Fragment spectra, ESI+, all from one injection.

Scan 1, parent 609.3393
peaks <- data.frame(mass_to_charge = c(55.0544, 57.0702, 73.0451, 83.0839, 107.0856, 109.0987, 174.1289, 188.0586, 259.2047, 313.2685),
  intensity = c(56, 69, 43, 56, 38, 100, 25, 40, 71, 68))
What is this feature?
Tentative composition C34H50NaO8+. A better scan would help confirm this. Retention 11.7 min.

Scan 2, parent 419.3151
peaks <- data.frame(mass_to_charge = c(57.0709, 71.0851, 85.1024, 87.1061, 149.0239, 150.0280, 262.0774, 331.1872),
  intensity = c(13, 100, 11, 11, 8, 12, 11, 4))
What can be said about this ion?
C26H43O4+; most likely C26H42O4 as [M+H]+. No structure assigned. Likely class: Benzene and substituted derivatives. A better scan would help confirm this. Retention 11.7 min.
Ranked candidates for C26H42O4 [M+H]+: 30% Diisononyl phthalate, CC(C)CCCCCCOC(=O)c1ccccc1C(=O)OCCCCCCC(C)C; 6% Octyl decyl phthalate, CCCCCCCCCCOC(=O)c1ccccc1C(=O)OCCCCCCCC; 4% Dinonyl phthalate, CCCCCCCCCOC(=O)c1ccccc1C(=O)OCCCCCCCCC; 60% something else

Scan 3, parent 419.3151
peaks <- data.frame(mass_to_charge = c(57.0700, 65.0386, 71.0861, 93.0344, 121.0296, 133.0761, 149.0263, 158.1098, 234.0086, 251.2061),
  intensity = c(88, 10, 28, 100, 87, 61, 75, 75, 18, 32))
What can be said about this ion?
C26H43O4+; most likely C26H42O4 as [M+H]+. No structure assigned. Likely class: Benzene and substituted derivatives. A better scan would help confirm this. Retention 11.7 min.
Ranked candidates for C26H42O4 [M+H]+: 27% Diisononyl phthalate, CC(C)CCCCCCOC(=O)c1ccccc1C(=O)OCCCCCCC(C)C; 5% Octyl decyl phthalate, CCCCCCCCCCOC(=O)c1ccccc1C(=O)OCCCCCCCC; 3% Dinonyl phthalate, CCCCCCCCCOC(=O)c1ccccc1C(=O)OCCCCCCCCC; 65% something else

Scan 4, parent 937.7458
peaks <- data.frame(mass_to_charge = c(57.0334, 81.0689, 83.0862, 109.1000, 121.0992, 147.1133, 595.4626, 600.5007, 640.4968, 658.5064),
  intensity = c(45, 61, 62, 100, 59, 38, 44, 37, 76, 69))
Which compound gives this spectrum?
Fragments: 640.4968 C33H70NO10+, 83.0862 C6H11+, 81.0689 C6H9+. Tentative composition C54H101N2O10+. Retention 11.8 min.
Ranked candidates for C54H97NO10 [M+NH4]+: 15% CCCCCC=CCC=CCCCCCCCCCC(=O)OCCCCC=CCCCCCCCC(=O)NC(COC1OC(CO)C(O)C(O)C1O)C(O)C=CCCCCCCCCC; 5% CCCCCCCC=CCCC=CC(O)C(COC1OC(CO)C(O)C(O)C1O)NC(=O)CCCCCCCCC=CC=CCCCCCOC(=O)CCCCCCCCCCCCC; 80% something else

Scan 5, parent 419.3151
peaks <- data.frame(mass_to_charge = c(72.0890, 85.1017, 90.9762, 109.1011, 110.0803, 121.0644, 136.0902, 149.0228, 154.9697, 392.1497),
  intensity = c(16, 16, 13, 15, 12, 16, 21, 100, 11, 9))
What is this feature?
C26H43O4+; most likely C26H42O4 as [M+H]+. No structure assigned. Likely class: Benzene and substituted derivatives. Retention 11.8 min.
Ranked candidates for C26H42O4 [M+H]+: 14% Diisononyl phthalate, CC(C)CCCCCCOC(=O)c1ccccc1C(=O)OCCCCCCC(C)C; 4% Octyl decyl phthalate, CCCCCCCCCCOC(=O)c1ccccc1C(=O)OCCCCCCCC; 82% something else

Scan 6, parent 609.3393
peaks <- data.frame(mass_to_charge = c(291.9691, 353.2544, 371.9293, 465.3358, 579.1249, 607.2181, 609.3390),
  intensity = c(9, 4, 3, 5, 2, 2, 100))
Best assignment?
Tentative composition C34H50NaO8+. A better scan would help confirm this. Retention 11.8 min.

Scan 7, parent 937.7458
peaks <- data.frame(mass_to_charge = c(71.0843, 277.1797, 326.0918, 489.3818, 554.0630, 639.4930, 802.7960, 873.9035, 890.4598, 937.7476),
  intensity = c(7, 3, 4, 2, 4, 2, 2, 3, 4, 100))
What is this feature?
Tentative composition C57H102NaO8+. Another ion of the same compound would help confirm this. Retention 11.8 min.

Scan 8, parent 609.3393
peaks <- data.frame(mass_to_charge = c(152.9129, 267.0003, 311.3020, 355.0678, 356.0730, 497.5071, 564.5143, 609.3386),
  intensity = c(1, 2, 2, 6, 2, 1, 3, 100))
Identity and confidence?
Tentative composition C34H50NaO8+. A better scan would help confirm this. Retention 11.8 min.

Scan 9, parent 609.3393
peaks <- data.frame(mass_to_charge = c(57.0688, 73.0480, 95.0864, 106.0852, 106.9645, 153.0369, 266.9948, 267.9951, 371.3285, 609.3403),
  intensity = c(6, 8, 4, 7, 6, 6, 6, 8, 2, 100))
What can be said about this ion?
Tentative composition C34H50NaO8+. A better scan would help confirm this. Retention 11.8 min.

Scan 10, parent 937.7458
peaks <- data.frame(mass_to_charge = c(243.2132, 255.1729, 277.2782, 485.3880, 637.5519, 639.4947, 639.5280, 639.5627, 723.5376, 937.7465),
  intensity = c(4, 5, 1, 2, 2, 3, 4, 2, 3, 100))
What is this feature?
Tentative composition C57H102NaO8+. Another ion of the same compound would help confirm this. Retention 11.8 min.

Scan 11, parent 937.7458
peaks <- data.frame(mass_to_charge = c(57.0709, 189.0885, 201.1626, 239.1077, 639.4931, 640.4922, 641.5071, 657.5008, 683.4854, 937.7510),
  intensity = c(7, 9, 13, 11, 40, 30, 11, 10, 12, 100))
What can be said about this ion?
Tentative composition C57H102NaO8+. Another ion of the same compound would help confirm this. Retention 11.8 min.

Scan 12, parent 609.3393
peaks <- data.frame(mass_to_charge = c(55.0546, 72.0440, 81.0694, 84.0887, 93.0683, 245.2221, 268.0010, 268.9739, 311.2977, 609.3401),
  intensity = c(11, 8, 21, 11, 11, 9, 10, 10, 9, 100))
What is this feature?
Ion formula C34H50NaO8+; adduct and structure open. Another ion of the same compound would help confirm this. Retention 11.8 min.

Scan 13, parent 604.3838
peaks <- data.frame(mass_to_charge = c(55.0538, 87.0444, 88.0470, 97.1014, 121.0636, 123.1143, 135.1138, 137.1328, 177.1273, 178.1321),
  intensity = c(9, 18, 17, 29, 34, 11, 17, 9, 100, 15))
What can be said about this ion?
[M+NH4]+ of C34H50O8; best candidate, uncertain: Cc1cc(CCC(=O)OCCOCCOCCOC(=O)CCc2cc(C)c(O)c(C(C)(C)C)c2)cc(C(C)(C)C)c1O. Likely class: Benzene and substituted derivatives. A better scan would help confirm this. Retention 11.8 min.
Ranked candidates for C34H50O8 [M+NH4]+: 69% Cc1cc(CCC(=O)OCCOCCOCCOC(=O)CCc2cc(C)c(O)c(C(C)(C)C)c2)cc(C(C)(C)C)c1O; 4% Cc1cc(O)c(C(C)(C)C)cc1CCC(=O)OCCOCCOCCOC(=O)CCc1cc(C(C)(C)C)c(O)cc1C; 27% something else

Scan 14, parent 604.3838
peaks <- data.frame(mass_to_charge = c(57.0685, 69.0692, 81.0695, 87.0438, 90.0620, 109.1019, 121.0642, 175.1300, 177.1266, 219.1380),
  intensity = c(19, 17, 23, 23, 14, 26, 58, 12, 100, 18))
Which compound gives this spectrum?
[M+NH4]+ of C34H50O8; best candidate, uncertain: Cc1cc(CCC(=O)OCCOCCOCCOC(=O)CCc2cc(C)c(O)c(C(C)(C)C)c2)cc(C(C)(C)C)c1O. Likely class: Benzene and substituted derivatives. Retention 11.8 min.
Ranked candidates for C34H50O8 [M+NH4]+: 67% Cc1cc(CCC(=O)OCCOCCOCCOC(=O)CCc2cc(C)c(O)c(C(C)(C)C)c2)cc(C(C)(C)C)c1O; 3% Cc1cc(CCC(=O)OCCOCCOCCOC(=O)CCc2cc(C)c(O)c(C(C)(C)C)c2)cc(CC(C)C)c1O; 30% something else

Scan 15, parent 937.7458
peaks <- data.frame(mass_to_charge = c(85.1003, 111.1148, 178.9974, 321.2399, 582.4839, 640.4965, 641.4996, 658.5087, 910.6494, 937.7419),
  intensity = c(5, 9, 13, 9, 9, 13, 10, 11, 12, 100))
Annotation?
Tentative composition C57H102NaO8+. Another ion of the same compound would help confirm this. Retention 11.8 min.

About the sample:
Mass spectrometer: 6545 Q-TOF LC/MS
Run details: run type: blank; method: Agilent 6545 Q-TOF LC/MS
Project: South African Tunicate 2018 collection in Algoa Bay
